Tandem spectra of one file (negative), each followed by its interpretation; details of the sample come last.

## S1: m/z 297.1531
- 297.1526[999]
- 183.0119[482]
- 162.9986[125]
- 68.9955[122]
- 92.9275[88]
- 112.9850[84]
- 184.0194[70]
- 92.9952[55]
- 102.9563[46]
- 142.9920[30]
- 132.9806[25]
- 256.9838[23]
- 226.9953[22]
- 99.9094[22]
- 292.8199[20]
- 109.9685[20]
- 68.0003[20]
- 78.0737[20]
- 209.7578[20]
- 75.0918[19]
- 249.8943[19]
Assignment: Ion C16H25O3S-, likely [M-H]- of C16H26O3S; structure open. Likely class: Benzene and substituted derivatives. A better scan would help confirm this. The spectrum may be mixed. Elutes at 9.1 min. Collision energy 35.
Annotated peaks: 297.1526 C16H25O3S- (precursor) | 184.0194 C8H8O3S-• | 183.0119 C8H7O3S-

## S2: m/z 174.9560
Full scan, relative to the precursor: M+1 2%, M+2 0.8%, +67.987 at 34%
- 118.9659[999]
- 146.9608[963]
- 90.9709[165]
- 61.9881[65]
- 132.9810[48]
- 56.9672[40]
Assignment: Reads as calcium adduct ion (CaC3H3O6-). Elutes at 9.1 min. Collision energy 35.

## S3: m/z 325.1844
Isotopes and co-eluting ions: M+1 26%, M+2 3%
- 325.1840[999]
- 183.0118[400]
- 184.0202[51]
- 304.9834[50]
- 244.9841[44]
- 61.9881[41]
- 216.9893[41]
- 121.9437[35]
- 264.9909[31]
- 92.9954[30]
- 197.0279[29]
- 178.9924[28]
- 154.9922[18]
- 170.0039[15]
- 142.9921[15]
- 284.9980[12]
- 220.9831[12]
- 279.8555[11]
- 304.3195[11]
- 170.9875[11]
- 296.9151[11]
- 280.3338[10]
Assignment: The ion is C18H29O3S-. Likely class: Benzene and substituted derivatives. A better scan would help confirm this. Elutes at 9.1 min. Collision energy 35.
Annotated peaks: 325.1840 C18H29O3S- (precursor) | 197.0279 C9H9O3S- | 184.0202 C8H8O3S-• | 183.0118 C8H7O3S-

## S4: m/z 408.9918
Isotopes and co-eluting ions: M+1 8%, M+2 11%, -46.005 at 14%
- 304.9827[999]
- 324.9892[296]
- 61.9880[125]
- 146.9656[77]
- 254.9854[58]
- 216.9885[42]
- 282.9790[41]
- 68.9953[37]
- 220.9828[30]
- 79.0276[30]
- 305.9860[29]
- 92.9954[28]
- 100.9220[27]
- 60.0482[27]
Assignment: Reads as inorganic or metal-containing ion. Elutes at 9.1 min. Collision energy 35.

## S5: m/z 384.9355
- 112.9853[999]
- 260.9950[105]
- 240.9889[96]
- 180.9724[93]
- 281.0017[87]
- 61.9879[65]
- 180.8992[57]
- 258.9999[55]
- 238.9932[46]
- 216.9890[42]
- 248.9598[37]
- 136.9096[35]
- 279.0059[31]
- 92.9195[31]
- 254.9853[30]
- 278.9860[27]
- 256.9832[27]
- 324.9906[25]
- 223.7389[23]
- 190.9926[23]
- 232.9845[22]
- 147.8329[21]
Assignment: Reads as salt cluster ion (C6O6F9Na2-). The spectrum may be mixed. Elutes at 9.1 min. Collision energy 35.

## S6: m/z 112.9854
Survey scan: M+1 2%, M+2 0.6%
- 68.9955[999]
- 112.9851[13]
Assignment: [M-H]- of C2HF3O2, probably Trifluoroacetic acid, O=C(O)C(F)(F)F. Likely class: Carboxylic acids and derivatives. A better scan would help confirm this. Elutes at 9.1 min. Collision energy 35.
Annotated peaks: 112.9851 C2F3O2- (precursor) | 68.9955 CF3-
Candidates for C2HF3O2 [M-H]-, with the chance of each: Trifluoroacetic acid, O=C(O)C(F)(F)F (0.77) | other (0.23)

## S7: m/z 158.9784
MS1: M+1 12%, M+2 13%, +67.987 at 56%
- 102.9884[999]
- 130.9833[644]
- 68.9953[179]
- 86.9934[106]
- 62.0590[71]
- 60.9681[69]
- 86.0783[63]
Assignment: Reads as magnesium adduct ion (MgC3H3O6-). Elutes at 9.2 min. Collision energy 35.

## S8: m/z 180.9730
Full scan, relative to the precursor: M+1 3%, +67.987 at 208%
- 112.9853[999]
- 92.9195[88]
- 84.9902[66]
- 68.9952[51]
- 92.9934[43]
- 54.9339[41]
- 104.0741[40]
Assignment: Tentatively Trifluoroacetic acid, O=C(O)C(F)(F)F (C2HF3O2, [M-H+HCOONa]-). Another ion of the same compound would help confirm this. Elutes at 9.2 min. Collision energy 35.
Annotated peaks: 112.9853 C2F3O2- | 84.9902 CF3O- | 68.9952 CF3-

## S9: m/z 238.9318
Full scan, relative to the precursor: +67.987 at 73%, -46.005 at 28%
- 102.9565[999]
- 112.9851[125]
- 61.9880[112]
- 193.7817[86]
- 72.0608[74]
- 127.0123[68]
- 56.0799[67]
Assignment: Reads as salt cluster ion (C3H3O6ClNa3-). A better scan would help confirm this. Elutes at 9.2 min. Collision energy 35.

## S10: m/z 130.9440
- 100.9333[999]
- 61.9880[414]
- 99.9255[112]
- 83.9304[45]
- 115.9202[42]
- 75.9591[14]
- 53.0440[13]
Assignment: Reads as inorganic or metal-containing ion. Elutes at 9.2 min. Collision energy 35.

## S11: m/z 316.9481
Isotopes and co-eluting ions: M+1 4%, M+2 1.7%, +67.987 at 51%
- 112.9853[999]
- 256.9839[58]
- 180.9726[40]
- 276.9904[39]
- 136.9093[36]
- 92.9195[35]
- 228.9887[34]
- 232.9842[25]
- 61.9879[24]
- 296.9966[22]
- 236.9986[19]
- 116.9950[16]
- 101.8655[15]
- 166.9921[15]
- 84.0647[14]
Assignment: Reads as inorganic or metal-containing ion. Elutes at 9.2 min. Collision energy 35.

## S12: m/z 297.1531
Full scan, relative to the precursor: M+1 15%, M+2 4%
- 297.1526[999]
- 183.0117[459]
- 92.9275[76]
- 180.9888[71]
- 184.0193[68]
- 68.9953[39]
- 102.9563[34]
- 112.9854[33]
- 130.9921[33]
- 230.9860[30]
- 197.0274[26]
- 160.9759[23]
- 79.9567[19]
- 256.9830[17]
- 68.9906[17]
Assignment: Ion C16H25O3S-, likely [M-H]- of C16H26O3S; structure open. Likely class: Benzene and substituted derivatives. A better scan would help confirm this. Elutes at 9.2 min. Collision energy 35.
Annotated peaks: 297.1526 C16H25O3S- (precursor) | 197.0274 C9H9O3S- | 184.0193 C8H8O3S-• | 183.0117 C8H7O3S-

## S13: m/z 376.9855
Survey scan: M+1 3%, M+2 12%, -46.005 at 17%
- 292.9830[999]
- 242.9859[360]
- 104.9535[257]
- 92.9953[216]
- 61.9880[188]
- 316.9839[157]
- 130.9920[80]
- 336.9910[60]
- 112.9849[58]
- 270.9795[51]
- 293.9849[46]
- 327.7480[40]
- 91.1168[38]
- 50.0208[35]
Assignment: Reads as inorganic or metal-containing ion. Elutes at 9.2 min. Collision energy 35.

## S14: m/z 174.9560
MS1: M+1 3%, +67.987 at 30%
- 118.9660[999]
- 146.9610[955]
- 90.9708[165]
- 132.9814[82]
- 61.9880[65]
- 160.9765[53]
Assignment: Reads as calcium adduct ion (CaC3H3O6-). Elutes at 9.2 min. Collision energy 35.

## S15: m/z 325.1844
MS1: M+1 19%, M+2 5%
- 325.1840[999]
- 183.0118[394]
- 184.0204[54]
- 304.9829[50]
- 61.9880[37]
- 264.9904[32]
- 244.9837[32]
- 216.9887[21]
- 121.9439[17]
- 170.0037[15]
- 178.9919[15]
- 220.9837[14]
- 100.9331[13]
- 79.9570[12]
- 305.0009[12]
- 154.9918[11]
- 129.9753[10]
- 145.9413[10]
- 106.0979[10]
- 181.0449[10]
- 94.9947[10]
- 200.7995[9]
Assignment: Ion C18H29O3S-, likely [M-H]- of C18H30O3S; structure open. Likely class: Benzene and substituted derivatives. A better scan would help confirm this. Elutes at 9.2 min. Collision energy 35.
Annotated peaks: 325.1840 C18H29O3S- (precursor) | 184.0204 C8H8O3S-• | 183.0118 C8H7O3S-
Candidates for C18H30O3S [M-H]-, with the chance of each: Dodecylbenzenesulfonic acid, CCCCCCCCCCCCc1ccc(S(=O)(=O)O)cc1 (0.20) | 4-dodecan-3-ylbenzenesulfonic acid, CCCCCCCCCC(CC)c1ccc(S(=O)(=O)O)cc1 (0.05) | other (0.75)

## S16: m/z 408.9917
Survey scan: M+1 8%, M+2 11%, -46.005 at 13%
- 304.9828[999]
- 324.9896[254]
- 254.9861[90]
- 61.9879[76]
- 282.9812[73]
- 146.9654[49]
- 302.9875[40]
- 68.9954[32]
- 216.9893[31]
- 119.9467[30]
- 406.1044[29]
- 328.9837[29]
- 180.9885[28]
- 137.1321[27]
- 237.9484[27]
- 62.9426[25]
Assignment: Reads as inorganic or metal-containing ion. Elutes at 9.2 min. Collision energy 35.

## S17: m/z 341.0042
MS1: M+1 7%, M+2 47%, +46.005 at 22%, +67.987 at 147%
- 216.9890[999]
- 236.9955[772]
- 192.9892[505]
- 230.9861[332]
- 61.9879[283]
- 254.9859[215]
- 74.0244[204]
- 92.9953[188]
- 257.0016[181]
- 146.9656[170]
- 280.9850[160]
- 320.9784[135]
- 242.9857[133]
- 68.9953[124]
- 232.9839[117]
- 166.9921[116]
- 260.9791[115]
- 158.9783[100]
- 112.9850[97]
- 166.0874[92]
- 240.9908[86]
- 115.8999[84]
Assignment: No annotation. Elutes at 9.2 min. Collision energy 35.

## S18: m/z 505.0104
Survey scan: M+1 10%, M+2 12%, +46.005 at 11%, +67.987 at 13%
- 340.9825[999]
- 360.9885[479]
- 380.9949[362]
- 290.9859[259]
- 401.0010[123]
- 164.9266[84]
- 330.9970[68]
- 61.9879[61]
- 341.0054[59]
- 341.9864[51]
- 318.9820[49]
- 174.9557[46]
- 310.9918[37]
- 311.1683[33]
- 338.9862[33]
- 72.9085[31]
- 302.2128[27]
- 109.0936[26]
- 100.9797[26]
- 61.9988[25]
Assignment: Reads as inorganic or metal-containing ion. Elutes at 9.2 min. Collision energy 35.

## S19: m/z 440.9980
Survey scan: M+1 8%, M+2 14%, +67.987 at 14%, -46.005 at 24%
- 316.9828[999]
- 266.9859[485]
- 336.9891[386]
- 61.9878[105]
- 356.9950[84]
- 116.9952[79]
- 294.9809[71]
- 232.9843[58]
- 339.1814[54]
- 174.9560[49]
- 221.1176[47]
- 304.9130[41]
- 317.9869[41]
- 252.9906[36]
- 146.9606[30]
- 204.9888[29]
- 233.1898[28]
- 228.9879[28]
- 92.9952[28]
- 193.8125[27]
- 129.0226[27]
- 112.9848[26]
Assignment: Reads as inorganic or metal-containing ion. Elutes at 9.2 min. Collision energy 35.

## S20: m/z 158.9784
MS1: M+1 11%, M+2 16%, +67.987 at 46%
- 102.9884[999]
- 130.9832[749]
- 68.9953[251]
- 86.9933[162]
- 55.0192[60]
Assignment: Reads as magnesium adduct ion (MgC3H3O6-). Elutes at 9.3 min. Collision energy 35.

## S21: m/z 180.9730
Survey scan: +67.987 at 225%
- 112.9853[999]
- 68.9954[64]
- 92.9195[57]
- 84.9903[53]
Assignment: [M-H+HCOONa]- of C2HF3O2, probably Trifluoroacetic acid, O=C(O)C(F)(F)F. Another ion of the same compound would help confirm this. Elutes at 9.3 min. Collision energy 35.
Annotated peaks: 112.9853 C2F3O2- | 84.9903 CF3O- | 68.9954 CF3-

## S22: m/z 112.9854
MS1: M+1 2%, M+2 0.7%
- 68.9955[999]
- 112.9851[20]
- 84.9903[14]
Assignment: [M-H]- of C2HF3O2, probably Trifluoroacetic acid, O=C(O)C(F)(F)F. Likely class: Carboxylic acids and derivatives. Elutes at 9.3 min. Collision energy 35.
Annotated peaks: 112.9851 C2F3O2- (precursor) | 68.9955 CF3-
Candidates for C2HF3O2 [M-H]-, with the chance of each: Trifluoroacetic acid, O=C(O)C(F)(F)F (0.81) | other (0.19)

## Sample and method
Sample origin: Vibrio cholerae
Mass spectrometer: Thermo Fusion Orbitrap
Sample: material: bacterial cells; strain: N16961 background; method: rp neg; sample source: Bacterial origin; factor: mutanat
Study: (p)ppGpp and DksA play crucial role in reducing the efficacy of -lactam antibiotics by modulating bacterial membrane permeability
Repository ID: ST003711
